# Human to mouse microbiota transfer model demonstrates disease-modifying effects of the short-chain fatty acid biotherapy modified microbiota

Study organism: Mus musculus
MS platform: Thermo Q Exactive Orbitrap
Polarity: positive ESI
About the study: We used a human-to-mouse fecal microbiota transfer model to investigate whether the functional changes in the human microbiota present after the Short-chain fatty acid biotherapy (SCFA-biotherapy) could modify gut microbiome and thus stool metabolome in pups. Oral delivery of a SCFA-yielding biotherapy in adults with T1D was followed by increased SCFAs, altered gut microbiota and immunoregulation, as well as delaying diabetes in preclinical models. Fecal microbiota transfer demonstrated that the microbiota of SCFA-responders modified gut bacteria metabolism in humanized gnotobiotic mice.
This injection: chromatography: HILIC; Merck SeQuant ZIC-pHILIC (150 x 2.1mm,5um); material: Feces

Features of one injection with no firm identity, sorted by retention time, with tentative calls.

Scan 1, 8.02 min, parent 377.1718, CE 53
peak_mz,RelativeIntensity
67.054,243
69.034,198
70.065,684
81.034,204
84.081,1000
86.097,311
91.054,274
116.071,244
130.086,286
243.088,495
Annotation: By mass alone: 130.086 C6H12NO2+, 116.071 C5H10NO2+, 91.054 C7H7+, 86.097 C5H12N+, 84.081 C5H10N+, 81.034 C5H5O+, 70.065 C4H8N+, 69.034 C4H5O+, 67.054 C5H7+. No formula scored well. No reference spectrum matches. The spectrum may be mixed.

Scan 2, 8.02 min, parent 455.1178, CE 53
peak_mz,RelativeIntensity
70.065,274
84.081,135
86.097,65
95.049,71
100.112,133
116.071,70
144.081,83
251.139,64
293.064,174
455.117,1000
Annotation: Precursor loses C6H10O5 to 293.064. Ranked ion formulas (unconfirmed): C14H24N4O11P+, score 0.76. If right, neutral C14H23N4O11P, [M+H]+. If C14H24N4O11P+: peaks explained: 293.064 C7H18O10P+, 251.139 C13H19N2O3+, 144.081 C10H10N+, 116.071 C5H10NO2+, 100.112 C6H14N+, 95.049 C6H7O+, 86.097 C5H12N+, 84.081 C5H10N+, 70.065 C4H8N+. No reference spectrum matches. The spectrum may be mixed.

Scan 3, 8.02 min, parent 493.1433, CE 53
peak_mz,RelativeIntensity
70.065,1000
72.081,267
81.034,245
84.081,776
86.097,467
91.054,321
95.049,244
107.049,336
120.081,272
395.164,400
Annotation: By mass alone: 120.081 C8H10N+, 107.049 C7H7O+, 95.049 C6H7O+, 91.054 C7H7+, 86.097 C5H12N+, 84.081 C5H10N+, 81.034 C5H5O+, 72.081 C4H10N+, 70.065 C4H8N+. Ranked ion formulas (unconfirmed): C29H22ClN4O2+, score 0.16; C17H25N4O13+, score 0.08. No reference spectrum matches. The spectrum may be mixed.

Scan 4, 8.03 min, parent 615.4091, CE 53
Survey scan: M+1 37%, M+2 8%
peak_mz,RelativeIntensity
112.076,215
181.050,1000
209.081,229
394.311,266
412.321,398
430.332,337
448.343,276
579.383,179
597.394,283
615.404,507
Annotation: By mass alone: 112.076 C6H10NO+. No formula scored well. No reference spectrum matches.

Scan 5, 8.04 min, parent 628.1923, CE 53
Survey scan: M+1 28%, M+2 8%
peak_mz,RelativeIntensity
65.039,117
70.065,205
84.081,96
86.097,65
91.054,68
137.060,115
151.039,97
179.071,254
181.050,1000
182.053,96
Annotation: By mass alone: 137.060 C8H9O2+, 91.054 C7H7+, 86.097 C5H12N+, 84.081 C5H10N+, 70.065 C4H8N+, 65.039 C5H5+. No formula scored well. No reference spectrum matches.

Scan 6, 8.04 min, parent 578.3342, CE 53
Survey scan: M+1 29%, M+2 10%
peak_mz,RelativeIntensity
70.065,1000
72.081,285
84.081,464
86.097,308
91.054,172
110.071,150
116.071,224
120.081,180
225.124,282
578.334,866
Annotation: By mass alone: 120.081 C8H10N+, 116.071 C5H10NO2+, 110.071 C5H8N3+, 91.054 C7H7+, 86.097 C5H12N+, 84.081 C5H10N+, 72.081 C4H10N+, 70.065 C4H8N+. Ranked ion formulas (unconfirmed): C32H44N5O5+, score 0.23. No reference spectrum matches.

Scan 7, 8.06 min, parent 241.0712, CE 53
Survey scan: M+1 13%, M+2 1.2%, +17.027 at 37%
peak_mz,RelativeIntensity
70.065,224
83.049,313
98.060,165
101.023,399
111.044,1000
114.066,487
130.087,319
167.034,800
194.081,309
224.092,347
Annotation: By mass alone: 114.066 C4H8N3O+, 111.044 C6H7O2+, 101.023 C4H5O3+, 98.060 C5H8NO+, 83.049 C5H7O+, 70.065 C4H8N+. No formula scored well. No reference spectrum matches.

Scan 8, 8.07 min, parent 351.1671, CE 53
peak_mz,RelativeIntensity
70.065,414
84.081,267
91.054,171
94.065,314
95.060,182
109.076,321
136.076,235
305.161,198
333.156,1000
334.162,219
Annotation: Precursor loses H2O to 333.156. Ranked ion formulas (unconfirmed): C16H23N4O5+, score 0.93. If right, neutral C16H22N4O5, [M+H]+. If C16H23N4O5+: fragment formulas: 333.156 C16H21N4O4+, 305.161 C15H21N4O3+, 136.076 C8H10NO+, 109.076 C6H9N2+, 95.060 C5H7N2+, 94.065 C6H8N+, 91.054 C7H7+, 84.081 C5H10N+, 70.065 C4H8N+. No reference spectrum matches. The spectrum may be mixed.

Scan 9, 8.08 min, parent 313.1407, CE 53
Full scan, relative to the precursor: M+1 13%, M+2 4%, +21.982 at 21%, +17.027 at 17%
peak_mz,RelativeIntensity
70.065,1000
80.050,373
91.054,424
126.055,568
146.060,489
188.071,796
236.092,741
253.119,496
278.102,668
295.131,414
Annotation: Precursor loses H2O to 295.131, C2H4O2 to 253.119. Ranked ion formulas (unconfirmed): C14H21N2O6+, score 0.76. If right, neutral C14H20N2O6, [M+H]+. If C14H21N2O6+: assigned ions: 278.102 C14H16NO5+, 253.119 C12H17N2O4+, 236.092 C12H14NO4+, 188.071 C11H10NO2+, 146.060 C9H8NO+, 126.055 C6H8NO2+, 91.054 C7H7+, 80.050 C5H6N+, 70.065 C4H8N+. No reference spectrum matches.

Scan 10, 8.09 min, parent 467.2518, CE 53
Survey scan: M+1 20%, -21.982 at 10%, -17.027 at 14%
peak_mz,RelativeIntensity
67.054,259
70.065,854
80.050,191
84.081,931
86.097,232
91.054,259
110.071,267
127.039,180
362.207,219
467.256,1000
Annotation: By mass alone: 127.039 C6H7O3+, 110.071 C5H8N3+, 91.054 C7H7+, 86.097 C5H12N+, 84.081 C5H10N+, 80.050 C5H6N+, 70.065 C4H8N+, 67.054 C5H7+. Ranked ion formulas (unconfirmed): C22H35N4O7+, score 0.12. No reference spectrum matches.

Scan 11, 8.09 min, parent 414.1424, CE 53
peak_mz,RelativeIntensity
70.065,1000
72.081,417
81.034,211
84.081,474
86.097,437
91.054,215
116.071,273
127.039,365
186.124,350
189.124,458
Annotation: By mass alone: 127.039 C6H7O3+, 116.071 C5H10NO2+, 91.054 C7H7+, 86.097 C5H12N+, 84.081 C5H10N+, 81.034 C5H5O+, 72.081 C4H10N+, 70.065 C4H8N+. No formula scored well. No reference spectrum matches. The spectrum may be mixed.

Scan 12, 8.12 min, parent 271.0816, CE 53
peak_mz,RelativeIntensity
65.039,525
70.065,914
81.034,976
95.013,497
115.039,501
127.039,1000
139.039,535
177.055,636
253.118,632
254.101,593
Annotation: Precursor loses C5H8O4 to 139.039. By mass alone: 139.039 C7H7O3+, 127.039 C6H7O3+, 115.039 C5H7O3+, 95.013 C5H3O2+, 81.034 C5H5O+, 70.065 C4H8N+, 65.039 C5H5+. No formula scored well. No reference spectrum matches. The spectrum may be mixed.

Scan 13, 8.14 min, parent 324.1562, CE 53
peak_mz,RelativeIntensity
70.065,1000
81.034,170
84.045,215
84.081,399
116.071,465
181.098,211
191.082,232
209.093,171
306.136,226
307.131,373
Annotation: Ranked ion formulas (unconfirmed): C15H22N3O5+, score 0.92. If C15H22N3O5+: assigned ions: 209.093 C10H13N2O3+, 191.082 C10H11N2O2+, 181.098 C9H13N2O2+, 116.071 C5H10NO2+, 84.081 C5H10N+, 84.045 C4H6NO+, 81.034 C5H5O+, 70.065 C4H8N+. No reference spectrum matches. The spectrum may be mixed.

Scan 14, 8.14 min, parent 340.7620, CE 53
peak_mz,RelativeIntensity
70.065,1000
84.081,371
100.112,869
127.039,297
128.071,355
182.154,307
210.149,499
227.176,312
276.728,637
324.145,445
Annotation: By mass alone: 128.071 C6H10NO2+, 127.039 C6H7O3+, 100.112 C6H14N+, 84.081 C5H10N+, 70.065 C4H8N+. No formula scored well. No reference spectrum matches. The spectrum may be mixed.

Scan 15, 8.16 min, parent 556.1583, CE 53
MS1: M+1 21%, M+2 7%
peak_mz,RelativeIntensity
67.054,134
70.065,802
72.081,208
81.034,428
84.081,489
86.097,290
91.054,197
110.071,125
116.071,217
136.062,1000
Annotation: By mass alone: 136.062 C5H6N5+, 116.071 C5H10NO2+, 110.071 C5H8N3+, 91.054 C7H7+, 86.097 C5H12N+, 84.081 C5H10N+, 81.034 C5H5O+, 72.081 C4H10N+, 70.065 C4H8N+, 67.054 C5H7+. No formula scored well. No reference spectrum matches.
